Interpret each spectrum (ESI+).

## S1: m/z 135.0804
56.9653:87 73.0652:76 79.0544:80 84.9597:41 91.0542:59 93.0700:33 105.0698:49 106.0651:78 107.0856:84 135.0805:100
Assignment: Composition C9H11O+; not identified further. Eluted at 1.8 min.
Fragment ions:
  135.0805: precursor
  107.0856: C8H11+ (loss of CO)
  105.0698: C8H9+ (loss of CH2O)
  93.0700: C7H9+ (loss of C2H2O)
  91.0542: C7H7+ (loss of C2H4O)
  79.0544: C6H7+ (loss of C3H4O)

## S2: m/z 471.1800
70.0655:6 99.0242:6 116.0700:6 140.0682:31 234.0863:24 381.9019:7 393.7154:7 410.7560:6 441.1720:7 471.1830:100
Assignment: By mass alone: 116.0700 C5H10NO2+, 70.0655 C4H8N+. Eluted at 2.0 min.

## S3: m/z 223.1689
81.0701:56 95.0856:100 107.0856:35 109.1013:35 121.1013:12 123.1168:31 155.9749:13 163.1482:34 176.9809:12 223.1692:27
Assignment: Ion C14H23O2+, likely [M+H]+ of C14H22O2; structure open. Eluted at 2.1 min.
Fragment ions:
  223.1692: precursor
  163.1482: C12H19+ (loss of C2H4O2)
  123.1168: C9H15+
  121.1013: C9H13+
  109.1013: C8H13+
  107.0856: C8H11+
  95.0856: C7H11+
  81.0701: C6H9+

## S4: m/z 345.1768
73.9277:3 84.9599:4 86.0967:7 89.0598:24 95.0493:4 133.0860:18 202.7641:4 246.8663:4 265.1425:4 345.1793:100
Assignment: By mass alone: 95.0493 C6H7O+, 89.0598 C4H9O2+, 86.0967 C5H12N+. Formula candidates: C14H25N4O6+, score 0.15. Eluted at 2.2 min.

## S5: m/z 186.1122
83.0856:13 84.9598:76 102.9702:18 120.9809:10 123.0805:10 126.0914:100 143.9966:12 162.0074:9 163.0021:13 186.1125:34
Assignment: Composition C9H16NO3+; not identified further. A better scan would help confirm this. Eluted at 2.3 min.

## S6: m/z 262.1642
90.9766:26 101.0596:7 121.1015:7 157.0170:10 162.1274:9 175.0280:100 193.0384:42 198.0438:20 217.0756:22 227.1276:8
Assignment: Best ion formula, uncertain: C12H24NO5+. A better scan would help confirm this. Some main peaks are unassigned, so the spectrum may be mixed. Eluted at 2.3 min.

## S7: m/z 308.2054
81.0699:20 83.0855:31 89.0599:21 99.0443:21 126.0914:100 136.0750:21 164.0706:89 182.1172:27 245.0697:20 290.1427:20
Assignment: By mass alone: 99.0443 C5H7O2+, 89.0599 C4H9O2+, 83.0855 C6H11+, 81.0699 C6H9+. Formula candidates: C14H30NO6+, score 0.25. Eluted at 2.7 min.

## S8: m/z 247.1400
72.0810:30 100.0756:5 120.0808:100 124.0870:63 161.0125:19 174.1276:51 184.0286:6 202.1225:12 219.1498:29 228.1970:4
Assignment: By mass alone: 174.1276 C12H16N+, 120.0808 C8H10N+, 72.0810 C4H10N+. Eluted at 2.8 min.

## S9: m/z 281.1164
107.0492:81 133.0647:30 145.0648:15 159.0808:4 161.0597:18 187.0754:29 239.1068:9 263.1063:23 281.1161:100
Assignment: Composition C18H17O3+; not identified further. Eluted at 2.8 min.
Structure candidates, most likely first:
  Enterolactone, O=C1OCC(Cc2cccc(O)c2)C1Cc1cccc(O)c1 as [M+H-H2O]+ (0.24)
  O=CC(=Cc1ccc(O)cc1)CC=Cc1ccc(O)cc1 as [M+H]+ (0.09)
  none of these (0.67)
Fragment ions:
  281.1161: precursor
  263.1063: C18H15O2+ (loss of H2O)
  239.1068: C16H15O2+ (loss of C2H2O)
  187.0754: C12H11O2+ (loss of C6H6O)
  161.0597: C10H9O2+
  159.0808: C11H11O+
  145.0648: C10H9O+
  133.0647: C9H9O+
  107.0492: C7H7O+

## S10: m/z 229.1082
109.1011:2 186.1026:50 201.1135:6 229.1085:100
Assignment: Best ion formula, uncertain: C12H13N4O+. Eluted at 3.0 min.
Structure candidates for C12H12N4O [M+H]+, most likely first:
  CC1(C)CC2(C)OC(=N)C1(C#N)C2(C#N)C#N (0.39)
  none of these (0.61)
Fragment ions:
  229.1085: precursor
  201.1135: C11H13N4+ (loss of CO)
  186.1026: C11H12N3+ (loss of HNCO)

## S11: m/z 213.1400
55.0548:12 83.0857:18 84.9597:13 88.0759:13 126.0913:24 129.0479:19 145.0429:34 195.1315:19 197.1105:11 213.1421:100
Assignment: By mass alone: 83.0857 C6H11+, 55.0548 C4H7+. Eluted at 3.1 min.

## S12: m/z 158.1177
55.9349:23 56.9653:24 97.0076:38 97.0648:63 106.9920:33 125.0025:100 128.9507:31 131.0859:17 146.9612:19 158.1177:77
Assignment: Best ion formula, uncertain: C8H16NO2+. This spectrum alone may not be enough to confirm it. Some main peaks are unassigned, so the spectrum may be mixed. Eluted at 3.1 min.

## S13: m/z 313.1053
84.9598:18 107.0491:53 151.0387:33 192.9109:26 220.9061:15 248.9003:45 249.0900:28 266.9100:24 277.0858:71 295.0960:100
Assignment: Best ion formula, uncertain: C18H17O5+. Eluted at 3.1 min.
Fragment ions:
  295.0960: C18H15O4+ (loss of H2O)
  277.0858: C18H13O3+ (loss of 2 H2O)
  249.0900: C17H13O2+ (loss of CH2O2 + H2O)
  151.0387: C8H7O3+
  107.0491: C7H7O+

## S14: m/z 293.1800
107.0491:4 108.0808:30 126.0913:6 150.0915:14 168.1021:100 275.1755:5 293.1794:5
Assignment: By mass alone: 108.0808 C7H10N+. Eluted at 3.4 min.

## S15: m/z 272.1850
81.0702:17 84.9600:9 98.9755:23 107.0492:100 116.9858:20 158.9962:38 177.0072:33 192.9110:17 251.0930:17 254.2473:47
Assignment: Best ion formula, uncertain: C14H26NO4+. Some main peaks are unassigned, so the spectrum may be mixed. Eluted at 3.4 min.

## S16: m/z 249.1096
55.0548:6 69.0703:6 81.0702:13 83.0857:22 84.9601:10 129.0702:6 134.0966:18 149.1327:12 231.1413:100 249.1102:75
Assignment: Composition C12H18NaO4+; not identified further. Another ion of the same compound would help confirm this. Eluted at 3.4 min.

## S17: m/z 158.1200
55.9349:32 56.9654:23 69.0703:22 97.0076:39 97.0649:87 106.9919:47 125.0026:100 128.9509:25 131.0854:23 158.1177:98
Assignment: Composition C8H16NO2+; not identified further. Some main peaks are unassigned, so the spectrum may be mixed. Eluted at 3.4 min.

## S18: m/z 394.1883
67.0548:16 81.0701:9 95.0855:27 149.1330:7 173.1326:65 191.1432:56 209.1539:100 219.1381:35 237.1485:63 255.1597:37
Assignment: By mass alone: 173.1326 C13H17+, 149.1330 C11H17+, 95.0855 C7H11+, 81.0701 C6H9+, 67.0548 C5H7+. Formula candidates: C17H32NO7S+, score 0.19. Eluted at 3.4 min.

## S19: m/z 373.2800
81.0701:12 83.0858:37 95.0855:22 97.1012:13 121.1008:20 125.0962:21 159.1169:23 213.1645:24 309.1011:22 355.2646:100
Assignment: By mass alone: 159.1169 C12H15+, 121.1008 C9H13+, 97.1012 C7H13+, 95.0855 C7H11+, 83.0858 C6H11+, 81.0701 C6H9+. Eluted at 3.5 min.

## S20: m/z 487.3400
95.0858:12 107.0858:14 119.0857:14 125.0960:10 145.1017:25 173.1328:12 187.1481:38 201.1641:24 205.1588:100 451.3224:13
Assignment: Ion C30H47O5+, likely [M+H]+ of C30H46O5; structure open. Eluted at 3.5 min.
Fragment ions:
  451.3224: C30H43O3+ (loss of 2 H2O)
  205.1588: C14H21O+
  201.1641: C15H21+
  187.1481: C14H19+
  173.1328: C13H17+
  145.1017: C11H13+
  125.0960: C8H13O+
  119.0857: C9H11+
  107.0858: C8H11+
  95.0858: C7H11+

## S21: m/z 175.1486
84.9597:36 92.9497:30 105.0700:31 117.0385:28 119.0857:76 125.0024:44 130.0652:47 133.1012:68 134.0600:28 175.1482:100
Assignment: Composition C13H19+; not identified further. Eluted at 3.5 min.

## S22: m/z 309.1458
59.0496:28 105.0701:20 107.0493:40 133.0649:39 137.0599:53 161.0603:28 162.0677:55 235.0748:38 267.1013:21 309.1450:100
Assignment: By mass alone: 107.0493 C7H7O+, 105.0701 C8H9+, 59.0496 C3H7O+. Formula candidates: C18H22NaO3+, score 0.09. Eluted at 3.6 min.

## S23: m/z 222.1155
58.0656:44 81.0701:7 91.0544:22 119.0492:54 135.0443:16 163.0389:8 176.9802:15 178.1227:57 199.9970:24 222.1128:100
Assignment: By mass alone: 58.0656 C3H8N+. Eluted at 3.6 min.

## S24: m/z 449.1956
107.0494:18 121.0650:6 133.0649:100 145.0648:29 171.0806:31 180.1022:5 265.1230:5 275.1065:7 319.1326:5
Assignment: Ion C27H29O6+, likely [M+H]+ of C27H28O6; structure open. Eluted at 3.6 min.
Fragment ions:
  319.1326: C21H19O3+
  275.1065: C19H15O2+
  265.1230: C18H17O2+
  171.0806: C12H11O+
  145.0648: C10H9O+
  133.0649: C9H9O+
  121.0650: C8H9O+
  107.0494: C7H7O+

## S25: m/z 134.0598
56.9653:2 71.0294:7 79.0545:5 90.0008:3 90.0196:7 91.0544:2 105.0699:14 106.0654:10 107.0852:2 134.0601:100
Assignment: Ion C8H8NO+, likely [M+H]+ of C8H7NO; structure open. Eluted at 3.6 min.

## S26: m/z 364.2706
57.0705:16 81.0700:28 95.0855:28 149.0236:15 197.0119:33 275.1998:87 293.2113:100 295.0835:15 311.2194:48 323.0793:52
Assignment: Ion C18H38NO6+, likely [M+NH4]+ of C18H34O6; structure open. A better scan would help confirm this. Eluted at 3.7 min.
Structure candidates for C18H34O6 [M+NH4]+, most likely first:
  Phloionic acid, O=C(O)CCCCCCCC(O)C(O)CCCCCCCC(=O)O (0.33)
  none of these (0.67)
Fragment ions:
  293.2113: C18H29O3+ (loss of H9NO3)
  275.1998: C18H27O2+ (loss of H11NO4)
  95.0855: C7H11+
  81.0700: C6H9+
  57.0705: C4H9+

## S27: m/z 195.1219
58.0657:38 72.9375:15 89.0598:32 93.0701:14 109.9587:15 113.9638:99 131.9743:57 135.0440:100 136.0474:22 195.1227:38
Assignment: Best ion formula, uncertain: C11H16NO2+. The selected precursor is its M+1 isotope peak. Eluted at 3.9 min.

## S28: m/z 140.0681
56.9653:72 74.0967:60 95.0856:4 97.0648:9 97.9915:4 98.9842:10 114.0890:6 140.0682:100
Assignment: Not annotated. Eluted at 4.0 min.

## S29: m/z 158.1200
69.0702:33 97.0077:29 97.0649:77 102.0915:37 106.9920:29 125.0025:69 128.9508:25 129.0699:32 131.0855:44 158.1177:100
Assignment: Composition C8H16NO2+; not identified further. Eluted at 4.1 min.

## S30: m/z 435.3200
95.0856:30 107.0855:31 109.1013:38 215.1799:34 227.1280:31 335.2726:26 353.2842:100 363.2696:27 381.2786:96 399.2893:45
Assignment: By mass alone: 109.1013 C8H13+, 107.0855 C8H11+, 95.0856 C7H11+. Eluted at 4.4 min.

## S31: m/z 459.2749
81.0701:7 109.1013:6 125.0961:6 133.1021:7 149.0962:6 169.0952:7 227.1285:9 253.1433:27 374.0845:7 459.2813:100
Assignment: By mass alone: 133.1021 C10H13+, 109.1013 C8H13+, 81.0701 C6H9+. Formula candidates: C27H39O6+, score 0.36. Eluted at 4.4 min.

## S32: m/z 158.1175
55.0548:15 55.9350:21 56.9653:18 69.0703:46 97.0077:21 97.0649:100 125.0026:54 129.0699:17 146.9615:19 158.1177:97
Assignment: Composition C8H16NO2+; not identified further. A better scan would help confirm this. Eluted at 4.6 min.

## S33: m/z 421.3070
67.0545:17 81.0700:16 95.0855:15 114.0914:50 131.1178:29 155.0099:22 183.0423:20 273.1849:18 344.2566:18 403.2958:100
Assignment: Ion C24H41N2O4+, likely [M+H]+ of C24H40N2O4; structure open. Eluted at 4.7 min.
Fragment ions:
  403.2958: C24H39N2O3+ (loss of H2O)
  344.2566: C22H34NO2+ (loss of C2H7NO2)
  273.1849: C18H25O2+
  131.1178: C6H15N2O+
  114.0914: C6H12NO+
  95.0855: C7H11+
  81.0700: C6H9+
  67.0545: C5H7+

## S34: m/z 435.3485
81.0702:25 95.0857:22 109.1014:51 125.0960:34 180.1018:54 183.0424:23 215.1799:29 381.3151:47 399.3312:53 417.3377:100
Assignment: Best ion formula, uncertain: C27H47O4+. Eluted at 4.7 min.
Fragment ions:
  417.3377: C27H45O3+ (loss of H2O)
  381.3151: C27H41O+ (loss of 3 H2O)
  215.1799: C16H23+
  125.0960: C8H13O+
  109.1014: C8H13+
  95.0857: C7H11+
  81.0702: C6H9+

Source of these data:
Sample origin: Homo sapiens
Acquired on: Q Exactive
Method: C18 positive ESI, Q Exactive
Material: feces
Clinical group: healthy
Extract: ethanol-water (9:1)
Project: Amerindians UrbanizationGradient
MassIVE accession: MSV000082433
